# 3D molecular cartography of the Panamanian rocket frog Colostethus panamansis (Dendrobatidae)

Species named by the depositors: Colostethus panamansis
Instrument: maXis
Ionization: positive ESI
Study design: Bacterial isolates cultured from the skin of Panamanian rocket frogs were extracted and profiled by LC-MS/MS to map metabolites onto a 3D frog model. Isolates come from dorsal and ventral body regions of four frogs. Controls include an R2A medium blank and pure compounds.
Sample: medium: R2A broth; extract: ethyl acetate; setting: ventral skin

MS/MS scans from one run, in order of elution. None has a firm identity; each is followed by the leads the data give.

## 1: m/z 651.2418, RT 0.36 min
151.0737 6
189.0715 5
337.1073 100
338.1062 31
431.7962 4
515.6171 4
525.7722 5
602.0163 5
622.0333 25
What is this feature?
Tentative formulas, best first: C35H39O12+, score 0.09. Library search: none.

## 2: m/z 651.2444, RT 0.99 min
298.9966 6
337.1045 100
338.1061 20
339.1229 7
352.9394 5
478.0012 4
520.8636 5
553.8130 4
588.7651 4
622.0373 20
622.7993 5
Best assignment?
Tentative formulas, best first: C35H39O12+, score 0.14. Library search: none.

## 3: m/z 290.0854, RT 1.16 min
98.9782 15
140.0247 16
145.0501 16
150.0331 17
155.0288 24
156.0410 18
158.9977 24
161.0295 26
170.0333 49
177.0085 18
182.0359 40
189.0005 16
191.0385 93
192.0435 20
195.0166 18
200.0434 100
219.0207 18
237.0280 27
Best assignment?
Ion formula probably C9H17NNaO8+. This ion alone may not settle the call. Some main peaks are unassigned, so the spectrum may be mixed.

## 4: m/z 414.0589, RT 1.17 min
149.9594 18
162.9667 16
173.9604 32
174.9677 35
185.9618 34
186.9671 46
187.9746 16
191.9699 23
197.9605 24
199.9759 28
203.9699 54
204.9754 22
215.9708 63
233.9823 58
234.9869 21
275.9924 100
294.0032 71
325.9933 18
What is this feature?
Likely inorganic or metal-containing ion.

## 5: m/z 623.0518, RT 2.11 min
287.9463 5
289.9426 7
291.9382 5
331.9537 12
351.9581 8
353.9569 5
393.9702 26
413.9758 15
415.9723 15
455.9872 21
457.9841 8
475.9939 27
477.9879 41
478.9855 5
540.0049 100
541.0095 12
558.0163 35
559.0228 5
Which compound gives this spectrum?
Tentative formulas, best first: C17H25N2O19P2+, score 0.17. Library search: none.

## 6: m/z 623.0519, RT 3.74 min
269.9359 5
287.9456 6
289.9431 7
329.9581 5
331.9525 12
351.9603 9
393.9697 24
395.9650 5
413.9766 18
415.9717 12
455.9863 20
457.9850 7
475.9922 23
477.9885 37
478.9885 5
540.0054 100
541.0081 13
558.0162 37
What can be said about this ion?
Tentative formulas, best first: C17H25N2O19P2+, score 0.18. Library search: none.

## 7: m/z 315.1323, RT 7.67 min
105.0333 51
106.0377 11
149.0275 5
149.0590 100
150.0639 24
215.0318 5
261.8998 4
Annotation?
Tentative formulas, best first: C17H19N2O4+, score 0.26. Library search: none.

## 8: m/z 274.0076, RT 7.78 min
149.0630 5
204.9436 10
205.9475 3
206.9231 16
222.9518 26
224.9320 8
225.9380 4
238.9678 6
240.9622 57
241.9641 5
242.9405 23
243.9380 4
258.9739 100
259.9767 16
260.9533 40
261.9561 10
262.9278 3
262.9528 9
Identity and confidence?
Likely inorganic or metal-containing ion.

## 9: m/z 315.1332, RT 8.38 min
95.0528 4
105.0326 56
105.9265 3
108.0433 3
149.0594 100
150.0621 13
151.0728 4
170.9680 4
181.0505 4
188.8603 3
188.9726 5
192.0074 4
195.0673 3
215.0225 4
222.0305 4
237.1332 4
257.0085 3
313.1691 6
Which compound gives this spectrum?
Tentative formulas, best first: C17H19N2O4+, score 0.51. If right, neutral C17H18N2O4, [M+H]+. Assuming C17H19N2O4+: fragments: 149.0594 C9H9O2+, 105.0326 C7H5O+. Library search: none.

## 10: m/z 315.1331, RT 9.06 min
105.0340 35 C7H5O+
106.0410 5
107.0477 7 C7H7O+
107.0848 5 C8H11+
121.0998 5 C9H13+
149.0605 100 C9H9O2+
149.0922 6 C5H13N2O3+
150.0641 16
161.0180 5
161.1402 5
167.0683 6 C9H11O3+
168.0522 5
189.0049 4
191.1041 5
201.0065 5
267.1017 5
299.0730 5
313.1800 7
Which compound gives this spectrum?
Ion formula probably C17H19N2O4+.

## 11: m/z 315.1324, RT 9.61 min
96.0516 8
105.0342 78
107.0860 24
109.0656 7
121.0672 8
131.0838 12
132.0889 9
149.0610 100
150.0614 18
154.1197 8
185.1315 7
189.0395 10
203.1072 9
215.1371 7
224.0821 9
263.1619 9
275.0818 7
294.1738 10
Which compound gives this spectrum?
Fragments with one fitting formula: 107.0860 C8H11+. Formula: undetermined. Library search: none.

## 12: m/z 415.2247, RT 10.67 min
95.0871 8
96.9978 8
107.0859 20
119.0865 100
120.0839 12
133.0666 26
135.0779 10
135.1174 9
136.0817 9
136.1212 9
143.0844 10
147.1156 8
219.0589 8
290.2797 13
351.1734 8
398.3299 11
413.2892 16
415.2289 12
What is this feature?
Fragments with one fitting formula: 135.1174 C10H15+, 95.0871 C7H11+. Formula: undetermined. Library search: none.

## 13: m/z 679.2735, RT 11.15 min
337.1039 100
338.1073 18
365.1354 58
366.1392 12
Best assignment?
Tentative formulas, best first: C37H43O12+, score 0.14. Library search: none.

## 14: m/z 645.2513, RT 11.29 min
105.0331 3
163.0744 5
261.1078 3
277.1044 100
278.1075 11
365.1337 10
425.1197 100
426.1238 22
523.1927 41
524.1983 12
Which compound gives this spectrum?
Tentative formulas, best first: C31H42NaO13+, score 0.10. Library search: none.

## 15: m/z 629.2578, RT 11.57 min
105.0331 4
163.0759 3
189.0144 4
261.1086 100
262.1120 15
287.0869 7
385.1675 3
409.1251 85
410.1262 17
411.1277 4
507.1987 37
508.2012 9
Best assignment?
Tentative formulas, best first: C26H46O15P+, score 0.11. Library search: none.

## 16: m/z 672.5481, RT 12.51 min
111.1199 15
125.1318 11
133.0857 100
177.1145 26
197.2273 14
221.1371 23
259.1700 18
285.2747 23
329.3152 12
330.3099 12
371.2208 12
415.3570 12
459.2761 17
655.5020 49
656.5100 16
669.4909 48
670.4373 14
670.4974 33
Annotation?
Fragments with one fitting formula: 125.1318 C9H17+. Formula: undetermined. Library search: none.

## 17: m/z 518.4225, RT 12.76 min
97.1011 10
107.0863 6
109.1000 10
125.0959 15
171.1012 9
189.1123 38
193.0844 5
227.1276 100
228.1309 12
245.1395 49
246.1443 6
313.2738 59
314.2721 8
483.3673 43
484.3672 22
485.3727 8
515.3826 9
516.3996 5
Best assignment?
Tentative formulas, best first: C32H56NO4+, score 0.63. Assuming C32H56NO4+: peaks explained: 314.2721 C18H36NO3+, 313.2738 C19H37O3+, 227.1276 C12H19O4+, 193.0844 C11H13O3+, 189.1123 C9H17O4+, 171.1012 C9H15O3+, 125.0959 C8H13O+, 109.1000 C8H13+, 107.0863 C8H11+, 97.1011 C7H13+. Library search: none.

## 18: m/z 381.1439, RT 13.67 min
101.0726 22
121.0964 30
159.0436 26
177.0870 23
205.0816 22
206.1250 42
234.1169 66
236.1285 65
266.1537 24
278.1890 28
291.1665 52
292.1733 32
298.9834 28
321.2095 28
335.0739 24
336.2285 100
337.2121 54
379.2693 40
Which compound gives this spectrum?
Fragments with one fitting formula: 101.0726 C4H9N2O+. Formula: undetermined. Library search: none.

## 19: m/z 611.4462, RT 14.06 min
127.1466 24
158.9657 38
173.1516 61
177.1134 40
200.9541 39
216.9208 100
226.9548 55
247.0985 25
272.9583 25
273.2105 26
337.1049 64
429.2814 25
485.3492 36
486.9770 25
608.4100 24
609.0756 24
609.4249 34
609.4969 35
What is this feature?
Fragments with one fitting formula: 127.1466 C9H19+. Formula: undetermined. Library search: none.

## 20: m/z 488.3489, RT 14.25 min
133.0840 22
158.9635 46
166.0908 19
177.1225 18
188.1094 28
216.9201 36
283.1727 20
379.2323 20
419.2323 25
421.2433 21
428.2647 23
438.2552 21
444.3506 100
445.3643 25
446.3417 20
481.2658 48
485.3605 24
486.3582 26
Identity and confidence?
Losses from the precursor: C2H2O to 446.3417. Formula: undetermined. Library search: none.

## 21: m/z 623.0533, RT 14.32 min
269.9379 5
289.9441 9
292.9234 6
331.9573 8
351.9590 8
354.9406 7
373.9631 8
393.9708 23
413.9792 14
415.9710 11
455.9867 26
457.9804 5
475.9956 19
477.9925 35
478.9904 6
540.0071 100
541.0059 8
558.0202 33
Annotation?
Tentative formulas, best first: C17H25N2O19P2+, score 0.16. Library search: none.

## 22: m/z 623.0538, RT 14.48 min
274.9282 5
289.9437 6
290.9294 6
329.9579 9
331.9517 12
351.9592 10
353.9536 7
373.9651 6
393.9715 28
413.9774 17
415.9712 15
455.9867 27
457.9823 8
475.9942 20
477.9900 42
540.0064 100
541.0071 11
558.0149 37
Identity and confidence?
Tentative formulas, best first: C17H25N2O19P2+, score 0.13. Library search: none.

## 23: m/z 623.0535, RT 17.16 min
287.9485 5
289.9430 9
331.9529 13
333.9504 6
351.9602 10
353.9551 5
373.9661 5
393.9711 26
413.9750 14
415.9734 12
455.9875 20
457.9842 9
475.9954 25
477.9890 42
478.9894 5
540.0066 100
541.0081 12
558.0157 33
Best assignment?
Tentative formulas, best first: C17H25N2O19P2+, score 0.17. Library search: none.

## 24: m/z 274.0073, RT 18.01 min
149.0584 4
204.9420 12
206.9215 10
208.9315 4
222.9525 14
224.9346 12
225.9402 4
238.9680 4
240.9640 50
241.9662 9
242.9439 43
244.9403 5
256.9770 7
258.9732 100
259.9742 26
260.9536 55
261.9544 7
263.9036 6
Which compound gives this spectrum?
Likely inorganic or metal-containing ion.

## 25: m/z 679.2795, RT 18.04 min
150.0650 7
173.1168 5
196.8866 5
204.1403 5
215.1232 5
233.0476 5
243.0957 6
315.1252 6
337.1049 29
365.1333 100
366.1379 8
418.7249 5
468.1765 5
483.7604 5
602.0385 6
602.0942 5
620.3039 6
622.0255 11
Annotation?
Formula: undetermined. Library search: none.
